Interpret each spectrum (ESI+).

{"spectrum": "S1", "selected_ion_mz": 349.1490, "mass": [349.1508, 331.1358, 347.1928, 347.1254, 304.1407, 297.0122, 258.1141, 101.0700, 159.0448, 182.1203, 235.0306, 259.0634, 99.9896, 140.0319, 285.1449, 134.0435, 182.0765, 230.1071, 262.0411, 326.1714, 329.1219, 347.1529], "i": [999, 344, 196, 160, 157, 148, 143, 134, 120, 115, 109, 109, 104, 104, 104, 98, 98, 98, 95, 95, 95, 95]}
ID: Mass differences fit H2O to 331.1358. Low-mass fragments fit 101.0700 C4H9N2O+. Eluted at 39 s.

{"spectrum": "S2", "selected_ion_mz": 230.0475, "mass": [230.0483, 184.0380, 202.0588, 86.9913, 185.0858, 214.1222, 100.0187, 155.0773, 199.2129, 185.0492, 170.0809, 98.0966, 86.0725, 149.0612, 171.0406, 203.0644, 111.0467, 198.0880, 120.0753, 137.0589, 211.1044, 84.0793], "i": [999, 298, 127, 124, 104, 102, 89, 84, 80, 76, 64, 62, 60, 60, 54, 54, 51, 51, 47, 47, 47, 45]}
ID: Best ion formula, uncertain: C9H12NO4S+. The call may need more than this one scan. Eluted at 42 s.

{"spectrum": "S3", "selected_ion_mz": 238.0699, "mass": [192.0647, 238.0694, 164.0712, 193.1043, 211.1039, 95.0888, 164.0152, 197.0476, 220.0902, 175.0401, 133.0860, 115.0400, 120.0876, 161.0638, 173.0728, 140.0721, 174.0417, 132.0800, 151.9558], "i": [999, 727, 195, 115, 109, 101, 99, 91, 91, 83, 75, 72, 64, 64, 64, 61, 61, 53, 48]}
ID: Ranked ion formulas (unconfirmed): C11H12NO5+ (21% of fragment height). Mass differences fit CH2O2 to 192.0647. Low-mass fragments fit 132.0800 C9H10N+. Eluted at 52 s.

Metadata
Species: Homo sapiens
Mass spectrometer: maXis
Study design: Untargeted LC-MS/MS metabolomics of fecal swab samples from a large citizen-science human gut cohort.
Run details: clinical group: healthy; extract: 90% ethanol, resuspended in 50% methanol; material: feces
Study: AmericanGut3K dataset
MassIVE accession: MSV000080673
